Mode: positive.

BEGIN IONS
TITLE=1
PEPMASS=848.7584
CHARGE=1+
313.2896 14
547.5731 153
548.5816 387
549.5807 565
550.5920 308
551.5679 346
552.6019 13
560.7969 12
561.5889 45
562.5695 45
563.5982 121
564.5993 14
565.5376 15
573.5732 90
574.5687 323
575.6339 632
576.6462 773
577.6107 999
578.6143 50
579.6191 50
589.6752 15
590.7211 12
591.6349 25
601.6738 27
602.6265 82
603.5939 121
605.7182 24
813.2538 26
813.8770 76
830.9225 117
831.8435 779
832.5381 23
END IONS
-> Composition C53H100NO6+; not identified further. The selected precursor is its M+2 isotope peak. Observed at 27.5 min.

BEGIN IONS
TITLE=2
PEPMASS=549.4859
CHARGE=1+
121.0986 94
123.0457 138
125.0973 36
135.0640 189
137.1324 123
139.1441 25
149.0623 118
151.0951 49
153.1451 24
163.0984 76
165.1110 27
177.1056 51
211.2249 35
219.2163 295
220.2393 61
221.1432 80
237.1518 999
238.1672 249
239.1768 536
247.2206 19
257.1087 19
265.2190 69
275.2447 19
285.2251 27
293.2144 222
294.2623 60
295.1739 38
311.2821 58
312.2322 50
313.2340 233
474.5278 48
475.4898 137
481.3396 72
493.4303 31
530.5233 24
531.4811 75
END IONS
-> Composition C35H65O4+; not identified further. A better scan would help confirm this. Observed at 27.4 min.

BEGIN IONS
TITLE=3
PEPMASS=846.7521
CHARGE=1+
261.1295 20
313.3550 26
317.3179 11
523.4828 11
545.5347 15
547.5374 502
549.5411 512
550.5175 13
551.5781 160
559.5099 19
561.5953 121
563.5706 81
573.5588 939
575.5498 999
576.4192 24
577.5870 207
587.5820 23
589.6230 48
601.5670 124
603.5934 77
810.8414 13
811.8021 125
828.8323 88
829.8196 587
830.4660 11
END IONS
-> Tentative composition C53H100NO6+. Observed at 27.6 min.

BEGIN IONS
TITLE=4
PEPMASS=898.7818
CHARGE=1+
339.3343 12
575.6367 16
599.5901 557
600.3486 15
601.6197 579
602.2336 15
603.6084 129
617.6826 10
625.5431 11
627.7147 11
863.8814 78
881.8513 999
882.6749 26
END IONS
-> Composition C57H104NO6+; not identified further. A better scan would help confirm this. Observed at 27.6 min.

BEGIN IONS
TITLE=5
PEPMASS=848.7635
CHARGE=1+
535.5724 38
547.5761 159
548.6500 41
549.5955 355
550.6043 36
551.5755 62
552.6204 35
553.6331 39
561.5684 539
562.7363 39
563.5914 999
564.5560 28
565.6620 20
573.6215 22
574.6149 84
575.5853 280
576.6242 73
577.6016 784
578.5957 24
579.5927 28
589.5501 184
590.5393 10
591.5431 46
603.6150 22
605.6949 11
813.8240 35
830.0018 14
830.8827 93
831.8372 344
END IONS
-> Composition C53H102NO6+; not identified further. A better scan would help confirm this. Observed at 27.7 min.

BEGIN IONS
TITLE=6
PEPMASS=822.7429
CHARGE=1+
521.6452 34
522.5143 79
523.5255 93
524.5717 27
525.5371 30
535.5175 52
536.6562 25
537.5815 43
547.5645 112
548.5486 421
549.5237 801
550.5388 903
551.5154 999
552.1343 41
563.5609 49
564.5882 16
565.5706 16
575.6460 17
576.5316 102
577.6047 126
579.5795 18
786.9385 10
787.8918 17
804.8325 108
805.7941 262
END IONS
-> Tentative composition C51H98NO6+. The selected precursor is its M+2 isotope peak. Observed at 27.5 min.

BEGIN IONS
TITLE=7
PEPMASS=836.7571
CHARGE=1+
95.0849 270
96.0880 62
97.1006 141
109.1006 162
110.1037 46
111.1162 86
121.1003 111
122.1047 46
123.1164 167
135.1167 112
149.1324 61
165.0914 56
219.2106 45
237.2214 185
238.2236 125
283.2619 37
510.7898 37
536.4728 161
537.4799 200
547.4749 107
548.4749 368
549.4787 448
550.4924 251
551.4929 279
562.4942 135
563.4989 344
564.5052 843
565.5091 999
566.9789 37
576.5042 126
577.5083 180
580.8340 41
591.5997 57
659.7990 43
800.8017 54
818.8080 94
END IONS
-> Composition C52H100NO6+; not identified further. The selected precursor is its M+2 isotope peak. Observed at 27.6 min.

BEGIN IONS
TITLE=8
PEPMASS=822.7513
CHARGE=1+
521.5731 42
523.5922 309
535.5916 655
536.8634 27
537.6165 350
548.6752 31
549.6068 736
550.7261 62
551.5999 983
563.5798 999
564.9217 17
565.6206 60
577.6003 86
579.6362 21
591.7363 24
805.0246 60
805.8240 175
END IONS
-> Tentative composition C51H100NO6+. A better scan would help confirm this. Observed at 27.7 min.

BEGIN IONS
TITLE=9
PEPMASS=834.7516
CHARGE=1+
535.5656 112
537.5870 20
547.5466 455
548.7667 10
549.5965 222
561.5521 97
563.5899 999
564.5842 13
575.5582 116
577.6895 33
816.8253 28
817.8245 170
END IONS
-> Tentative composition C52H100NO6+. Observed at 27.5 min.

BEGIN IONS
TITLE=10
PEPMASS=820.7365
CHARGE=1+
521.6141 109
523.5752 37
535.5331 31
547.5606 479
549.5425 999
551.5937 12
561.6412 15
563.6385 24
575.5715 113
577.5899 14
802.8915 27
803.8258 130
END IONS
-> Composition C51H98NO6+; not identified further. A better scan would help confirm this. Observed at 27.5 min.

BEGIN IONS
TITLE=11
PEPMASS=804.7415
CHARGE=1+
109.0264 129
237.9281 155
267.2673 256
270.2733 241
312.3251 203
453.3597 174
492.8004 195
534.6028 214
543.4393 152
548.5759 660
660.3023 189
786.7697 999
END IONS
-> Composition C51H98NO5+; not identified further. This ion alone may not settle the call. Observed at 27.7 min.

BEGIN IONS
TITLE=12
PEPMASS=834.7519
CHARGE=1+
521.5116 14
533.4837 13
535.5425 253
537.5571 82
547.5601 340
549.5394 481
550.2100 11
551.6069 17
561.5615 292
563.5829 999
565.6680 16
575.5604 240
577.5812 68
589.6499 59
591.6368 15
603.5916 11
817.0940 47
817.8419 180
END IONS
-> Tentative composition C52H100NO6+. Observed at 27.7 min.

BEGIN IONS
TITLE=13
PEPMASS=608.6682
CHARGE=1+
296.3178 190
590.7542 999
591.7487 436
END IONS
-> Tentative composition C41H86NO+. Observed at 27.4 min.

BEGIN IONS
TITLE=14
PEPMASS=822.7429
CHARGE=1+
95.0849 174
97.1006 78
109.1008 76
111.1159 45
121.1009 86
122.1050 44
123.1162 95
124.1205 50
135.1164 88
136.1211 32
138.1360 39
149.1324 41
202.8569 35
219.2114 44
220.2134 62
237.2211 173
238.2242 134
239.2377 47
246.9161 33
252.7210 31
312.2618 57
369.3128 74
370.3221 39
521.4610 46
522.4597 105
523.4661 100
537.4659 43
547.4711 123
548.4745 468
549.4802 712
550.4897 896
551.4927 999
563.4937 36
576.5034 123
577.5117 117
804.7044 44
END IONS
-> Tentative composition C51H98NO6+. The selected precursor is its M+2 isotope peak. Observed at 27.5 min.

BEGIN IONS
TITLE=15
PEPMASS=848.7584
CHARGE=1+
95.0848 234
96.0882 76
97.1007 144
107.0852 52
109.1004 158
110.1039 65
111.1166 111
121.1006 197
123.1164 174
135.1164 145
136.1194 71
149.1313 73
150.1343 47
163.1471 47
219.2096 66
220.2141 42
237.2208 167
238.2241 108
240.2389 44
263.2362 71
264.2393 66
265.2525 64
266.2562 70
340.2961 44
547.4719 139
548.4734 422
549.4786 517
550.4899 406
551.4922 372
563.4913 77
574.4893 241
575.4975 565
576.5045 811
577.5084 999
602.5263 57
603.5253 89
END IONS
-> Tentative composition C53H100NO6+. The selected precursor is its M+2 isotope peak. Observed at 27.5 min.

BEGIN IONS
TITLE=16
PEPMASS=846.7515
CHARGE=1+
547.5591 511
549.5814 116
561.5999 43
573.6048 113
575.5749 999 C39H75O2+
576.6086 11
577.6296 12
601.5653 34
603.7133 11
811.8514 23
829.8115 271
END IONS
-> C53H100NO6+; most likely C53H96O6 as [M+NH4]+. No structure assigned. Class: Glycerolipids. A better scan would help confirm this. Estimated probability 0.75. Observed at 27.4 min.

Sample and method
Source given for the study: soil microbial community
Instrument: LTQ Orbitrap Velos Pro
Material: arid grassland soil
Treatment: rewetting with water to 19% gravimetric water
Time: 180 min after wet-up
Method: LC-MS/MS positive mode, reversed-phase lipidomics
Dataset: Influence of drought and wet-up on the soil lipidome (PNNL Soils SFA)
Tags: soil lipidomics, drought, wet-up
MassIVE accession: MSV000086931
